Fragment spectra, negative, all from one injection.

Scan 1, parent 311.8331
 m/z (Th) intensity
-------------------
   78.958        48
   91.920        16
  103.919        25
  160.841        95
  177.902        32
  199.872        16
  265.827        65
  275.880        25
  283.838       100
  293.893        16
Reads as inorganic or metal-containing ion. (p = 0.80) The spectrum may be mixed. Observed at 79 s. Energy setting: 40.

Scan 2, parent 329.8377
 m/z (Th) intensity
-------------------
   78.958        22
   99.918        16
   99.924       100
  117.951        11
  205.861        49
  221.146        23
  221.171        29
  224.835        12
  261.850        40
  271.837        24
Reads as inorganic or metal-containing ion. (p = 0.80). Observed at 79 s. Energy setting: 40.

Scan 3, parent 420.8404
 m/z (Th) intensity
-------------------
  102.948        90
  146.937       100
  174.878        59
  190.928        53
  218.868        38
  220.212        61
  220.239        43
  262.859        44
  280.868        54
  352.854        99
Reads as inorganic or metal-containing ion. (p = 0.80). Observed at 79 s. Energy setting: 40.

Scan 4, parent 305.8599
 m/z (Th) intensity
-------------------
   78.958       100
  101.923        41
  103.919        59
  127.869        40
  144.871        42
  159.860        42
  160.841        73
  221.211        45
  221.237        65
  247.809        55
Reads as inorganic or metal-containing ion. (p = 0.65). Observed at 79 s. Energy setting: 40.

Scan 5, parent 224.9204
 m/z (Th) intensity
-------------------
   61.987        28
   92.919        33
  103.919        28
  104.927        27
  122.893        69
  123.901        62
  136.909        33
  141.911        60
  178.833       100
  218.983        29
Reads as inorganic or metal-containing ion. (p = 0.80) The spectrum may be mixed. Observed at 79 s. Energy setting: 40.

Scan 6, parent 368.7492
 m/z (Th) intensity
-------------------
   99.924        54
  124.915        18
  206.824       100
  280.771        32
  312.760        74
Reads as inorganic or metal-containing ion. (p = 0.80). Observed at 80 s. Energy setting: 40.

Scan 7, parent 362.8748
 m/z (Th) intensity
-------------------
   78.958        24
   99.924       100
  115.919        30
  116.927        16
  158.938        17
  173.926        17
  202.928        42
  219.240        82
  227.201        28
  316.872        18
Reads as inorganic or metal-containing ion. (p = 0.80). Observed at 80 s. Energy setting: 40.

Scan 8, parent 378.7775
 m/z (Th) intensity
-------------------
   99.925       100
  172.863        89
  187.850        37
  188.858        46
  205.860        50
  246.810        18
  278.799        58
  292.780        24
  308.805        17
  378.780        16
Reads as inorganic or metal-containing ion. (p = 0.80). Observed at 80 s. Energy setting: 40.

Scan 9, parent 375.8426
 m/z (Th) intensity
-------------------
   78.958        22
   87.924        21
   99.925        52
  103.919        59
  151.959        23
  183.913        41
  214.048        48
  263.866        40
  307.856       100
Reads as inorganic or metal-containing ion. (p = 0.80). Observed at 80 s. Energy setting: 40.

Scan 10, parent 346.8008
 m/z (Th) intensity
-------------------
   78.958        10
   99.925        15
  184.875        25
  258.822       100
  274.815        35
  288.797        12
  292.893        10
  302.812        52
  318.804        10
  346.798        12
Reads as inorganic or metal-containing ion. (p = 0.80). Observed at 80 s. Energy setting: 40.

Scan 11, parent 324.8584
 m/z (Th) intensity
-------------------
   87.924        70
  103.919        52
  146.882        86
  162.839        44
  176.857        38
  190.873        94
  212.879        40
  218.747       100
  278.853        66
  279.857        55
Reads as inorganic or metal-containing ion. (p = 0.80). Observed at 80 s. Energy setting: 40.

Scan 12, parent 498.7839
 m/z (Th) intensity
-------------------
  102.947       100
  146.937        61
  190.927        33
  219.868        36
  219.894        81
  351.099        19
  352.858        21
Reads as inorganic or metal-containing ion. (p = 0.80). Observed at 81 s. Energy setting: 40.

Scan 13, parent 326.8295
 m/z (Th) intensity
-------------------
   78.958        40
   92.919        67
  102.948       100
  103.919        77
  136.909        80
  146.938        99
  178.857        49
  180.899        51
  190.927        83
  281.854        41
Reads as inorganic or metal-containing ion. (p = 0.80) The spectrum may be mixed. Observed at 81 s. Energy setting: 40.

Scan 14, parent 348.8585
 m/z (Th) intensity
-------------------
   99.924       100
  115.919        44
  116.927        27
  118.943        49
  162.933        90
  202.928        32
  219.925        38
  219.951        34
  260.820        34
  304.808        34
Reads as inorganic or metal-containing ion. (p = 0.80). Observed at 81 s. Energy setting: 40.

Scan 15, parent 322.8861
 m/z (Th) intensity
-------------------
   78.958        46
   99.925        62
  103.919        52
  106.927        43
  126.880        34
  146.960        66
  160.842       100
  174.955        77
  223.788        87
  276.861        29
Reads as inorganic or metal-containing ion. (p = 0.80) The spectrum may be mixed. Observed at 81 s. Energy setting: 40.

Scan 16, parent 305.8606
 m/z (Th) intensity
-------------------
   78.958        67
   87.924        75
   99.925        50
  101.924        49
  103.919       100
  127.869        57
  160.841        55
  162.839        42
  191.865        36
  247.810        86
Reads as inorganic or metal-containing ion. (p = 0.80). Observed at 81 s. Energy setting: 40.

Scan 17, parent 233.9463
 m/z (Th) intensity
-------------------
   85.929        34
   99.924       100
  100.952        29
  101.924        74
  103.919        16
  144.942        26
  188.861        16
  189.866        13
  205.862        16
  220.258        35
Reads as inorganic or metal-containing ion. (p = 0.80) The spectrum may be mixed. Observed at 81 s. Energy setting: 40.

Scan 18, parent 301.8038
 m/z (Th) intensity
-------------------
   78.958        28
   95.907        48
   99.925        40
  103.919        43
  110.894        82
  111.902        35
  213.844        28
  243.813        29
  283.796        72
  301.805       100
Reads as inorganic or metal-containing ion. (p = 0.80) The spectrum may be mixed. Observed at 81 s. Energy setting: 40.

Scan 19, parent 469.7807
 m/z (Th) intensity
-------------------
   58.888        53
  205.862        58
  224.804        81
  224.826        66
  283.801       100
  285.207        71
Reads as inorganic or metal-containing ion. (p = 0.65). Observed at 81 s. Energy setting: 40.

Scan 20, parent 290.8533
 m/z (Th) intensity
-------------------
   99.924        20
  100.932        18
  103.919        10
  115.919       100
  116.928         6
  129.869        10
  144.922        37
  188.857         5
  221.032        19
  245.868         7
Reads as inorganic or metal-containing ion. (p = 0.80). Observed at 82 s. Energy setting: 40.

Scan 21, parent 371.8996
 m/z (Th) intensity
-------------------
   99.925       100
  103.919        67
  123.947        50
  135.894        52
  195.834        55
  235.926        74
Reads as inorganic or metal-containing ion. (p = 0.65). Observed at 82 s. Energy setting: 40.

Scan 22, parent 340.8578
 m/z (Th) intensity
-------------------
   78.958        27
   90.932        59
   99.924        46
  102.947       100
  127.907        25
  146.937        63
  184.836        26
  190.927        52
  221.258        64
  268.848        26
Reads as inorganic or metal-containing ion. (p = 0.65) The spectrum may be mixed. Observed at 82 s. Energy setting: 40.

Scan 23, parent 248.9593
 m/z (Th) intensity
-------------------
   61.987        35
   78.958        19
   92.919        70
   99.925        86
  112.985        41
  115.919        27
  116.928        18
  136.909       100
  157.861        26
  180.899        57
Reads as inorganic or metal-containing ion. (p = 0.65) The spectrum may be mixed. Observed at 82 s. Energy setting: 40.

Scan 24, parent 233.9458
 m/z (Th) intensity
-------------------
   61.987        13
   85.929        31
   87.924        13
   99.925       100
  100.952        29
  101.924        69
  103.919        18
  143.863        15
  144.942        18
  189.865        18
Reads as inorganic or metal-containing ion. (p = 0.80) The spectrum may be mixed. Observed at 82 s. Energy setting: 40.

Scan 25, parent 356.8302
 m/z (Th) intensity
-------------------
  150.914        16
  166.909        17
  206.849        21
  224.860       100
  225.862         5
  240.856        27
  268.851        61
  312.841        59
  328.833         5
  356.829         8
Reads as inorganic or metal-containing ion. (p = 0.80). Observed at 82 s. Energy setting: 40.

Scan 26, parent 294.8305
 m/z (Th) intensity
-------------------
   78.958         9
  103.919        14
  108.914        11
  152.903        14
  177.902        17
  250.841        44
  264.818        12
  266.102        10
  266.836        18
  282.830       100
Reads as inorganic or metal-containing ion. (p = 0.80). Observed at 82 s. Energy setting: 40.

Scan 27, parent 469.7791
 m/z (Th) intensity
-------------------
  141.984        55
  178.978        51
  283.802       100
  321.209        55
Reads as inorganic or metal-containing ion. (p = 0.65). Observed at 83 s. Energy setting: 40.

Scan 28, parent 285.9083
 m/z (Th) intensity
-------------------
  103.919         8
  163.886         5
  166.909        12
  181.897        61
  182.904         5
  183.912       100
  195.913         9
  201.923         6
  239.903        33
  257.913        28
Reads as inorganic or metal-containing ion. (p = 0.80). Observed at 83 s. Energy setting: 40.

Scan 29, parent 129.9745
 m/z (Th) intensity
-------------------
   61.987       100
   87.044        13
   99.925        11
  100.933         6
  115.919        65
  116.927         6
Reads as inorganic or metal-containing ion. (p = 0.80). Observed at 83 s. Energy setting: 40.

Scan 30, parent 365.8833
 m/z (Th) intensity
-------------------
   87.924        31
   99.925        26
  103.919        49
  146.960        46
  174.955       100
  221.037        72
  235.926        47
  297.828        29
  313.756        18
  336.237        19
Reads as inorganic or metal-containing ion. (p = 0.80). Observed at 83 s. Energy setting: 40.

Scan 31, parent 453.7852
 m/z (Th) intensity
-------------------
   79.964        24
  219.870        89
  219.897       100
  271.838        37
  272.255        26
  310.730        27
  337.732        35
Reads as inorganic or metal-containing ion. (p = 0.65). Observed at 83 s. Energy setting: 40.

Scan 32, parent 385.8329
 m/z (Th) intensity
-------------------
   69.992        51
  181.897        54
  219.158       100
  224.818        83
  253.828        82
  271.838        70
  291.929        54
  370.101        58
Reads as inorganic or metal-containing ion. (p = 0.65). Observed at 83 s. Energy setting: 40.

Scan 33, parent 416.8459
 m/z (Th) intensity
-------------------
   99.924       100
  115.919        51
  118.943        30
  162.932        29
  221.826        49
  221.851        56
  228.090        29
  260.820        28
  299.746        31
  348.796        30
Reads as inorganic or metal-containing ion. (p = 0.65). Observed at 83 s. Energy setting: 40.

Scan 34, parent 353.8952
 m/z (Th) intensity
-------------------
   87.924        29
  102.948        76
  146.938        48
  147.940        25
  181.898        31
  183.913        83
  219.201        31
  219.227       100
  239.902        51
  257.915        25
Reads as inorganic or metal-containing ion. (p = 0.65). Observed at 84 s. Energy setting: 40.

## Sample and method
Sample origin: Edwardsiella tarda
Acquired on: Agilent 6470A
Sample: time: 5 h; strain: ATCC 15947; medium: M9 minimal medium; treatment: exogenous L-arginine; material: Bacterial cells; sample source: Wild-type
Title: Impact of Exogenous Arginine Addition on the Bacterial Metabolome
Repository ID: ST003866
